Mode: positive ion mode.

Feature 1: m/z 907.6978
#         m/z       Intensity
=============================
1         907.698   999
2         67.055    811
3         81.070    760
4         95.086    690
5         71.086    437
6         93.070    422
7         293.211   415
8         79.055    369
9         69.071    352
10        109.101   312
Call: Tentative composition C55H96NaO8+. Eluted at 4.9 min.
Peak formulas, by exact mass: 907.698 C55H96NaO8+ precursor; 109.101 C8H13+; 95.086 C7H11+; 93.070 C7H9+; 81.070 C6H9+; 79.055 C6H7+; 71.086 C5H11+; 69.071 C5H9+; 67.055 C5H7+

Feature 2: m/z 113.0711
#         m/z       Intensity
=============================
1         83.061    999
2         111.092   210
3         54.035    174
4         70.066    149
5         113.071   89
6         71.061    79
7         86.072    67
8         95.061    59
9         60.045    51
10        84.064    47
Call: Ion C5H9N2O+, likely [M+H]+ of C5H8N2O; structure open. Confidence 0.86. Eluted at 5.0 min.
Peak formulas, by exact mass: 113.071 C5H9N2O+ precursor; 95.061 C5H7N2+ (H2O lost); 83.061 C4H7N2+ (CH2O lost); 71.061 C3H7N2+ (C2H2O lost); 70.066 C4H8N+ (HNCO lost); 60.045 C2H6NO+ (C3H3N lost); 54.035 C3H4N+ (C2H5NO lost)

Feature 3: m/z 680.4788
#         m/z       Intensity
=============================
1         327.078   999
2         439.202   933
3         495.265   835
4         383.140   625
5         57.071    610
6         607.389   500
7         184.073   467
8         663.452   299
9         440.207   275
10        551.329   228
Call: [M+NH4]+ of C42H63O4P, probably Tris(2,4-di-tert-butylphenyl)phosphate, CC(C)(C)c1ccc(OP(=O)(Oc2ccc(C(C)(C)C)cc2C(C)(C)C)Oc2ccc(C(C)(C)C)cc2C(C)(C)C)c(C(C)(C)C)c1. Likely class: Organic phosphoric acids and derivatives. Confidence 0.72. Eluted at 5.2 min.
Structure candidates for C42H63O4P [M+NH4]+, most likely first: Tris(2,4-di-tert-butylphenyl)phosphate, CC(C)(C)c1ccc(OP(=O)(Oc2ccc(C(C)(C)C)cc2C(C)(C)C)Oc2ccc(C(C)(C)C)cc2C(C)(C)C)c(C(C)(C)C)c1, p=0.72; none of these, p=0.28
Peak formulas, by exact mass: 551.329 C34H48O4P+; 495.265 C30H40O4P+; 439.202 C26H32O4P+; 383.140 C22H24O4P+; 327.078 C18H16O4P+; 57.071 C4H9+ (piece *C(C)(C)C)

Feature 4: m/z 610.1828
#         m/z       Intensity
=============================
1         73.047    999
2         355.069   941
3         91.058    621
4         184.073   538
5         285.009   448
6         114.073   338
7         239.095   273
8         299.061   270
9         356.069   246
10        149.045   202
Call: Likely siloxane background ion. This scan alone may not settle the call. Confidence 0.93. Eluted at 5.1 min.

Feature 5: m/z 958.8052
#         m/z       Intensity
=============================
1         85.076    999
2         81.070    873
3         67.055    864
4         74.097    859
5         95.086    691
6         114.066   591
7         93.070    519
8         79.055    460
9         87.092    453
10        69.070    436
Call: Small ions: 114.066 C4H8N3O+, 95.086 C7H11+, 93.070 C7H9+, 87.092 C4H11N2+, 85.076 C4H9N2+, 81.070 C6H9+, 79.055 C6H7+, 74.097 C4H12N+, 69.070 C5H9+, 67.055 C5H7+. Formula: undetermined. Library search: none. Eluted at 5.3 min.

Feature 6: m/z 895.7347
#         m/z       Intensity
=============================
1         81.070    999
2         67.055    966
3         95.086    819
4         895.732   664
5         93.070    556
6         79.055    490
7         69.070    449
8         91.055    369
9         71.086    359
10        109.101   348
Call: Small ions: 109.101 C8H13+, 95.086 C7H11+, 93.070 C7H9+, 91.055 C7H7+, 81.070 C6H9+, 79.055 C6H7+, 71.086 C5H11+, 69.070 C5H9+, 67.055 C5H7+. Often a marker: 91.055 (benzyl or tropylium); isomers are possible. Formula: undetermined. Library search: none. Eluted at 5.1 min.

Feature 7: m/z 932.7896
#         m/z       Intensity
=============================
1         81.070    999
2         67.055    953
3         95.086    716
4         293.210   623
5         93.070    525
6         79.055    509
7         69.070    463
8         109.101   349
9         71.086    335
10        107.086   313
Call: Tentative composition C57H106NO8+. Eluted at 5.0 min.
Peak formulas, by exact mass: 293.210 C18H29O3+; 109.101 C8H13+; 107.086 C8H11+; 95.086 C7H11+; 93.070 C7H9+; 81.070 C6H9+; 79.055 C6H7+; 71.086 C5H11+; 69.070 C5H9+; 67.055 C5H7+

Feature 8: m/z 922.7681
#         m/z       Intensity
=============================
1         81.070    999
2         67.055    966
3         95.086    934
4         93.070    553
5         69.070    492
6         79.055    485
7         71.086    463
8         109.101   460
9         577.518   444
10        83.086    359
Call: Tentative composition C55H104NO9+. This ion alone may not settle the call. Confidence 0.84. Eluted at 5.2 min.
Peak formulas, by exact mass: 577.518 C37H69O4+; 109.101 C8H13+; 95.086 C7H11+; 93.070 C7H9+; 83.086 C6H11+; 81.070 C6H9+; 79.055 C6H7+; 71.086 C5H11+; 69.070 C5H9+; 67.055 C5H7+

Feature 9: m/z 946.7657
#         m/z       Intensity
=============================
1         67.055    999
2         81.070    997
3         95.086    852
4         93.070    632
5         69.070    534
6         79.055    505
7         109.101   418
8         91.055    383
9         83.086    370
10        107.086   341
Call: Tentative composition C57H104NO9+. This ion alone may not settle the call. Confidence 0.72. Eluted at 5.0 min.
Peak formulas, by exact mass: 109.101 C8H13+; 107.086 C8H11+; 95.086 C7H11+; 93.070 C7H9+; 91.055 C7H7+; 83.086 C6H11+; 81.070 C6H9+; 79.055 C6H7+; 69.070 C5H9+; 67.055 C5H7+

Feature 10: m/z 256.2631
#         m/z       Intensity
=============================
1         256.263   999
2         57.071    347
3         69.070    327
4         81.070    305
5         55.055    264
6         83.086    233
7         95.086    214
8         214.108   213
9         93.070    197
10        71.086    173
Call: Tentative composition C16H34NO+. Confidence 0.84. Eluted at 5.1 min.
Peak formulas, by exact mass: 256.263 C16H34NO+ precursor; 95.086 C7H11+; 93.070 C7H9+; 83.086 C6H11+; 81.070 C6H9+; 71.086 C5H11+; 69.070 C5H9+; 57.071 C4H9+; 55.055 C4H7+

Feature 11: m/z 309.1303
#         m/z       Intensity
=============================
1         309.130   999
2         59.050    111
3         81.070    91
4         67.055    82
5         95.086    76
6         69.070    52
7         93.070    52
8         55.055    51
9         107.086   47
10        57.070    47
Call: Tentatively C=C(C)C(=O)OCCOCCOCCOC(=O)C(=C)C (C14H22O6, [M+Na]+). This ion alone may not settle the call. Confidence 0.52. Eluted at 5.3 min.
Peak formulas, by exact mass: 309.130 C14H22NaO6+ precursor; 107.086 C8H11+; 95.086 C7H11+; 93.070 C7H9+; 81.070 C6H9+; 69.070 C5H9+; 67.055 C5H7+; 59.050 C3H7O+; 57.070 C4H9+; 55.055 C4H7+

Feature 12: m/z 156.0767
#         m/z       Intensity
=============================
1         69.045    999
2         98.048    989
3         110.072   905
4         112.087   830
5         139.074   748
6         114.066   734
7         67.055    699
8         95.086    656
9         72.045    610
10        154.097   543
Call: Ion C6H10N3O2+, likely [M+H]+ of C6H9N3O2; structure open. Confidence 0.75. Eluted at 5.0 min.
Peak formulas, by exact mass: 139.074 C6H9N3O+•; 114.066 C4H8N3O+ (C2H2O lost); 112.087 C5H10N3+ (CO2 lost); 110.072 C5H8N3+ (CH2O2 lost); 72.045 C3H6NO+ (C3H4N2O lost); 69.045 C3H5N2+ (C3H5NO2 lost); 67.055 C5H7+ (CH3N3O2 lost)

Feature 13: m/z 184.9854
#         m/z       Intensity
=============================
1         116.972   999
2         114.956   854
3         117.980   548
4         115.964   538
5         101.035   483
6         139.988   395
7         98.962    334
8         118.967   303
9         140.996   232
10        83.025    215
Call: Likely inorganic or metal-containing ion. Confidence 0.80. Eluted at 5.0 min.

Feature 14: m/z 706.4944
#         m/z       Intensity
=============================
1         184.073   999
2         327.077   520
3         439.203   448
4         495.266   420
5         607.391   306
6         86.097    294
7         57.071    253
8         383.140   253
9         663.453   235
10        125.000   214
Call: Small ions: 86.097 C5H12N+, 57.071 C4H9+. Formula: undetermined. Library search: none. Eluted at 5.0 min.

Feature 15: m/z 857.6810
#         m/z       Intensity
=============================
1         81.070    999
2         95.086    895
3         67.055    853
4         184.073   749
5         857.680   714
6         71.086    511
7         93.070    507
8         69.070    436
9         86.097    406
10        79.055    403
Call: Small ions: 95.086 C7H11+, 93.070 C7H9+, 86.097 C5H12N+, 81.070 C6H9+, 79.055 C6H7+, 71.086 C5H11+, 69.070 C5H9+, 67.055 C5H7+. Formula: undetermined. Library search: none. Eluted at 5.1 min.

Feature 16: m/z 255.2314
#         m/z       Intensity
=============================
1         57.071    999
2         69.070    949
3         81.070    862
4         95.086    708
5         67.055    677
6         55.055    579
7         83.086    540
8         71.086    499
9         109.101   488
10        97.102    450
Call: Ion C16H31O2+, likely [M+H]+ of C16H30O2; structure open. Confidence 0.70. Eluted at 5.1 min.
Peak formulas, by exact mass: 109.101 C8H13+; 97.102 C7H13+; 95.086 C7H11+; 83.086 C6H11+; 81.070 C6H9+; 71.086 C5H11+; 69.070 C5H9+; 67.055 C5H7+; 57.071 C4H9+; 55.055 C4H7+

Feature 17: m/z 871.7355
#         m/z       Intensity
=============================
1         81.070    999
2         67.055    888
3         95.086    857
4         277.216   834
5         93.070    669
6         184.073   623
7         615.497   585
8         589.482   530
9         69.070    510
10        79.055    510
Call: Small ions: 95.086 C7H11+, 93.070 C7H9+, 81.070 C6H9+, 79.055 C6H7+, 69.070 C5H9+, 67.055 C5H7+. Formula: undetermined. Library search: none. Eluted at 5.2 min.

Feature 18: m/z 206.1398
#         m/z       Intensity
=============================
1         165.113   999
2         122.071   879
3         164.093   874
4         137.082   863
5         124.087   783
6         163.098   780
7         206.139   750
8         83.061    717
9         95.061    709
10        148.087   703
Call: Tentative composition C10H16N5+. Confidence 0.76. Eluted at 5.0 min.
Peak formulas, by exact mass: 206.139 C10H16N5+ precursor; 165.113 C8H13N4+ (C2H3N lost); 164.093 C7H10N5+ (C3H6 lost); 163.098 C8H11N4+ (C2H5N lost); 148.087 C8H10N3+ (C2H6N2 lost); 137.082 C6H9N4+ (C4H7N lost); 124.087 C6H10N3+ (C4H6N2 lost); 122.071 C6H8N3+ (C4H8N2 lost); 95.061 C5H7N2+; 83.061 C4H7N2+

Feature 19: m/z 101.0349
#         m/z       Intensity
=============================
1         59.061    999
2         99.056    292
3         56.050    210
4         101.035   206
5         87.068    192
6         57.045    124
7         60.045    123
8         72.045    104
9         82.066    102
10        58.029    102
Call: Ion C3H5N2O2+, likely [M+H]+ of C3H4N2O2; structure open. Much of the strong signal is not assigned to this ion. Eluted at 5.1 min.

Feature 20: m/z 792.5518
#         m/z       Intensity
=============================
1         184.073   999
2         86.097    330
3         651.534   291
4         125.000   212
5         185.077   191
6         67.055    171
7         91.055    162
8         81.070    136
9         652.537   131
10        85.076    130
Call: Tentative composition C45H79NO8P+. Likely class: Glycerophospholipids. Confidence 0.85. Eluted at 5.3 min.
Peak formulas, by exact mass: 125.000 C2H6O4P+; 91.055 C7H7+; 86.097 C5H12N+; 81.070 C6H9+; 67.055 C5H7+

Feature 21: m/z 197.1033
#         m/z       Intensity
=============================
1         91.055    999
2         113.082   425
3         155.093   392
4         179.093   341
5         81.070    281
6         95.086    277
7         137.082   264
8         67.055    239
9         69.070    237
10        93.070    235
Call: Ion C8H13N4O2+, likely [M+H]+ of C8H12N4O2; structure open. This scan alone may not settle the call. Confidence 0.83. Eluted at 5.1 min.
Peak formulas, by exact mass: 179.093 C8H11N4O+ (H2O lost); 155.093 C6H11N4O+ (C2H2O lost); 137.082 C6H9N4+ (C2H4O2 lost); 113.082 C4H9N4+ (C4H4O2 lost); 81.070 C6H9+; 69.070 C5H9+; 67.055 C5H7+

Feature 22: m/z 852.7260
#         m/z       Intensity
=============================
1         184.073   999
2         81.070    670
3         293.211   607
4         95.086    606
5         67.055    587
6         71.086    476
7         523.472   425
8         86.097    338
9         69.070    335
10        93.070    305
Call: Small ions: 95.086 C7H11+, 93.070 C7H9+, 86.097 C5H12N+, 81.070 C6H9+, 71.086 C5H11+, 69.070 C5H9+, 67.055 C5H7+. Formula: undetermined. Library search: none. Eluted at 5.2 min.

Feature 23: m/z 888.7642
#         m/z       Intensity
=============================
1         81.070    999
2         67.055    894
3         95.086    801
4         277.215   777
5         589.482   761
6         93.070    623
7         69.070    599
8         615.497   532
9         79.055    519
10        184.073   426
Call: Small ions: 95.086 C7H11+, 93.070 C7H9+, 81.070 C6H9+, 79.055 C6H7+, 69.070 C5H9+, 67.055 C5H7+. Formula: undetermined. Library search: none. Eluted at 5.2 min.

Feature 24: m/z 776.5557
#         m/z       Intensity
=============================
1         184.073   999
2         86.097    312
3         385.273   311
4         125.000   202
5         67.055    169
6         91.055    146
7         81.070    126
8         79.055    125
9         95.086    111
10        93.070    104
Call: Tentative composition C45H79NO7P+. Confidence 0.85. Eluted at 5.0 min.
Peak formulas, by exact mass: 125.000 C2H6O4P+; 95.086 C7H11+; 93.070 C7H9+; 91.055 C7H7+; 86.097 C5H12N+; 81.070 C6H9+; 79.055 C6H7+; 67.055 C5H7+

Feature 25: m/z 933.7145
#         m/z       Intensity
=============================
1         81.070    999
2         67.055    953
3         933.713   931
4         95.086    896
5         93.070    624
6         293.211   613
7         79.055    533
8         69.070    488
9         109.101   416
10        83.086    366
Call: Tentative composition C57H98NaO8+. Eluted at 5.0 min.
Peak formulas, by exact mass: 933.713 C57H98NaO8+ precursor; 109.101 C8H13+; 95.086 C7H11+; 93.070 C7H9+; 83.086 C6H11+; 81.070 C6H9+; 79.055 C6H7+; 69.070 C5H9+; 67.055 C5H7+

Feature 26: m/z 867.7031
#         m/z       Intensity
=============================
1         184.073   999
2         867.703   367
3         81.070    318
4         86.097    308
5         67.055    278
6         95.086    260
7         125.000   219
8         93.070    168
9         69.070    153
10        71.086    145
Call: Small ions: 95.086 C7H11+, 93.070 C7H9+, 86.097 C5H12N+, 81.070 C6H9+, 71.086 C5H11+, 69.070 C5H9+, 67.055 C5H7+. Formula: undetermined. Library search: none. Eluted at 5.0 min.

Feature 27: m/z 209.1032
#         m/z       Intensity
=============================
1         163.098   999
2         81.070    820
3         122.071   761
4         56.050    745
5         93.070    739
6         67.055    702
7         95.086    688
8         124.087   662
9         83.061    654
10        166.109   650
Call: Composition C9H13N4O2+; not identified further. This scan alone may not settle the call. Confidence 0.95. Eluted at 5.1 min.
Structure candidates for C9H14N4O3 [M+H-H2O]+, most likely first: Carnosine, NCCC(=O)NC(Cc1cnc[nH]1)C(=O)O, p=0.18; none of these, p=0.82
Peak formulas, by exact mass: 163.098 C8H11N4+ (CH2O2 lost); 124.087 C6H10N3+ (C3H3NO2 lost); 122.071 C6H8N3+ (C3H5NO2 lost); 95.086 C7H11+; 93.070 C7H9+; 83.061 C4H7N2+; 81.070 C6H9+; 67.055 C5H7+; 56.050 C3H6N+

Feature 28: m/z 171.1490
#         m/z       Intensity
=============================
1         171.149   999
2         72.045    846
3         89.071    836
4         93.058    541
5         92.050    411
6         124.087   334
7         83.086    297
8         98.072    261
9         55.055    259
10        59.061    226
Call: Ion C9H19N2O+, likely [M+H]+ of C9H18N2O; structure open. Confidence 0.76. Eluted at 5.1 min.
Peak formulas, by exact mass: 171.149 C9H19N2O+ precursor; 93.058 C6H7N+•; 92.050 C6H6N+ (C3H13NO lost); 89.071 C3H9N2O+ (C6H10 lost); 83.086 C6H11+ (C3H8N2O lost); 72.045 C3H6NO+ (C6H13N lost); 59.061 C2H7N2+; 55.055 C4H7+

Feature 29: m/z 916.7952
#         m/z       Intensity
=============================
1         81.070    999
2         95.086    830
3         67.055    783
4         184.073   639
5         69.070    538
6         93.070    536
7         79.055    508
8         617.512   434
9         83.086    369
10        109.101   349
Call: Small ions: 109.101 C8H13+, 95.086 C7H11+, 93.070 C7H9+, 83.086 C6H11+, 81.070 C6H9+, 79.055 C6H7+, 69.070 C5H9+, 67.055 C5H7+. Formula: undetermined. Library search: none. Eluted at 5.0 min.

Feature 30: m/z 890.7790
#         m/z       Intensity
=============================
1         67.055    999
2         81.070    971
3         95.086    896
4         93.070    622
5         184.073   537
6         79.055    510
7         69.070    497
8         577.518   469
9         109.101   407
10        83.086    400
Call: Small ions: 109.101 C8H13+, 95.086 C7H11+, 93.070 C7H9+, 83.086 C6H11+, 81.070 C6H9+, 79.055 C6H7+, 69.070 C5H9+, 67.055 C5H7+. Formula: undetermined. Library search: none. Eluted at 5.0 min.

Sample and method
Source: Mus musculus
Mass spectrometer: Q Exactive
Study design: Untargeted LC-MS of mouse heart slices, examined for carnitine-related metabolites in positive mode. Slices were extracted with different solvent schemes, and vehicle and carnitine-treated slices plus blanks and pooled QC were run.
Sample: latitude and longitude as deposited: 35.19 N, 97.44 W; treatment: vehicle; extract: methanol-water (1:1); method: C8 column, positive mode, Q Exactive; material: heart slices
Dataset: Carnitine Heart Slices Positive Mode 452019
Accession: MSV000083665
